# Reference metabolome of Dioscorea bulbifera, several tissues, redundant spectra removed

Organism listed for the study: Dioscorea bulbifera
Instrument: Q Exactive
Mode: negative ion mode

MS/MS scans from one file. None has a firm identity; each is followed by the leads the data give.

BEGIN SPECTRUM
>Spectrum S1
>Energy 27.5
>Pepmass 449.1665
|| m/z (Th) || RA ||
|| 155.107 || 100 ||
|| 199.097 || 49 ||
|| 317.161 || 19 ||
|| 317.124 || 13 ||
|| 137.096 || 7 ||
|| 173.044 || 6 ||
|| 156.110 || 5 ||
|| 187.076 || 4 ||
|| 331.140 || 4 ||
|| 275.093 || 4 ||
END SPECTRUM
Precursor loses C5H8O4 to 317.124. Fragment formulas: 317.161 C15H25O7-, 199.097 C10H15O4-, 155.107 C9H15O2-. Best ion formula, uncertain: C19H29O12-. Confidence 0.82.

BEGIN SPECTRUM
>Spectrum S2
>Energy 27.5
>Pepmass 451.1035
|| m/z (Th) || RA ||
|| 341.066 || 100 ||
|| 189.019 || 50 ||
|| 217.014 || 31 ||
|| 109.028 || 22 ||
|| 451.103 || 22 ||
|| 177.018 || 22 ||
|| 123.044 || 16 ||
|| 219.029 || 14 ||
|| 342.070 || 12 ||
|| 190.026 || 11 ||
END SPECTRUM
Assigned ions: 341.066 C18H13O7-, 219.029 C11H7O5-, 177.018 C9H5O4-, 123.044 C7H7O2-. Likely formula C24H20O9 ([M-H]-, ion C24H19O9-). Likely class: Flavonoids. Confidence 1.00.
Ranked candidates for C24H20O9 [M-H]-: 0.30 Cinchonain-Ib, O=C1CC(c2ccc(O)c(O)c2)c2c(cc(O)c3c2OC(c2ccc(O)c(O)c2)C(O)C3)O1; 0.21 cinchonain Id, O=C1CC(c2ccc(O)c(O)c2)c2c(O)cc3c(c2O1)CC(O)C(c1ccc(O)c(O)c1)O3; 0.05 O=C1CC(c2ccc(O)c(O)c2)c2c(cc3c(c2O)CC(O)C(c2ccc(O)c(O)c2)O3)O1; 0.44 none of these

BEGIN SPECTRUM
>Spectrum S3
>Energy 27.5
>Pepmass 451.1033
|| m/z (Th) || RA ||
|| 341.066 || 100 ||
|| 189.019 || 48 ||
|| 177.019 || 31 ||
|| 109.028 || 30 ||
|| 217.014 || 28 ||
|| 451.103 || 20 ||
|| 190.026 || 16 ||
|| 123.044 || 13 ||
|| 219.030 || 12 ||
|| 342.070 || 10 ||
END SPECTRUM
Fragment formulas: 341.066 C18H13O7-, 219.030 C11H7O5-, 177.019 C9H5O4-. Likely formula C24H20O9 ([M-H]-, ion C24H19O9-). Confidence 0.99.
Ranked candidates for C24H20O9 [M-H]-: 0.30 Cinchonain-Ib, O=C1CC(c2ccc(O)c(O)c2)c2c(cc(O)c3c2OC(c2ccc(O)c(O)c2)C(O)C3)O1; 0.21 cinchonain Id, O=C1CC(c2ccc(O)c(O)c2)c2c(O)cc3c(c2O1)CC(O)C(c1ccc(O)c(O)c1)O3; 0.05 O=C1CC(c2ccc(O)c(O)c2)c2c(cc3c(c2O)CC(O)C(c2ccc(O)c(O)c2)O3)O1; 0.44 none of these

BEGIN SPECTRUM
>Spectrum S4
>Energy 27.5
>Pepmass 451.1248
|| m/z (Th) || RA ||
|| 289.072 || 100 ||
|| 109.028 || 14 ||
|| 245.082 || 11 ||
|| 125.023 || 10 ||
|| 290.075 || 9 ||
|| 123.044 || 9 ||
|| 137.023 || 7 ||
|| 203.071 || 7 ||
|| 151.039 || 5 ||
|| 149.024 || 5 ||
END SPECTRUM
Precursor loses C6H10O5 to 289.072. Main product ions: 289.072 C15H13O6-, 245.082 C14H13O4-, 125.023 C6H5O3-. Tentatively Catechin 7-O-glucopyranoside, OCC1OC(Oc2cc(O)c3c(c2)OC(c2ccc(O)c(O)c2)C(O)C3)C(O)C(O)C1O or a related isomer (C21H24O11, [M-H]-). Confidence 0.52.
Ranked candidates for C21H24O11 [M-H]-: 0.38 Catechin 7-O-glucopyranoside, OCC1OC(Oc2cc(O)c3c(c2)OC(c2ccc(O)c(O)c2)C(O)C3)C(O)C(O)C1O; 0.14 Catechin-5-O-glucoside, OCC1OC(Oc2cc(O)cc3c2CC(O)C(c2ccc(O)c(O)c2)O3)C(O)C(O)C1O; 0.48 none of these

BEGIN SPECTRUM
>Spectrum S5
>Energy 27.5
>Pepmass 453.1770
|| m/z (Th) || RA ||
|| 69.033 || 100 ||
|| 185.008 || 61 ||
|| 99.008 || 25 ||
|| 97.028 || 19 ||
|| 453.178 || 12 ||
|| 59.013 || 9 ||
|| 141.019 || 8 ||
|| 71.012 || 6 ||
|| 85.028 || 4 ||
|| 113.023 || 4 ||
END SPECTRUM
Candidate ion formulas, none certain: C23H25N4O6- (score 0.43, explains 89%).

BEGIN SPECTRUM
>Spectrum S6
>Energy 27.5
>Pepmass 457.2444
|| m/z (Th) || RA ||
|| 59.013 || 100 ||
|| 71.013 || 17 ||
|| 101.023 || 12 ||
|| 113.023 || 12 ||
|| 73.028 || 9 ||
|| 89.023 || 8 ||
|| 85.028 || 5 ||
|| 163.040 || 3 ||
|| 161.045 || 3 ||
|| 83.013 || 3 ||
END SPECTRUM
Candidate ion formulas, none certain: C24H33N4O5- (score 0.19, explains 95%).

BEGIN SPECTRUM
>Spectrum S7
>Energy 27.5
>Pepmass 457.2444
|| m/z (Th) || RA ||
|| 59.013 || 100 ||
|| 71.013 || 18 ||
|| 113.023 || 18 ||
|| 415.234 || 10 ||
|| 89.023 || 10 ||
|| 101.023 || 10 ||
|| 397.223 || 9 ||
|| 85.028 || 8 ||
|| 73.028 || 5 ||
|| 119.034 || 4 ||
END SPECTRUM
Candidate ion formulas, none certain: C24H33N4O5- (score 0.23, explains 95%).

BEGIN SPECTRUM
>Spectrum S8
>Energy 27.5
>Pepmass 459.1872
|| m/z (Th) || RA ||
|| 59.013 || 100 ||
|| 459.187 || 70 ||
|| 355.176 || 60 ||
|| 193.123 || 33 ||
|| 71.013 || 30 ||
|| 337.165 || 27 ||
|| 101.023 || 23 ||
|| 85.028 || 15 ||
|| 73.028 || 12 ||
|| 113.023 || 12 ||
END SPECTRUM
Candidate ion formulas, none certain: C22H27N4O7- (score 0.17, explains 92%).
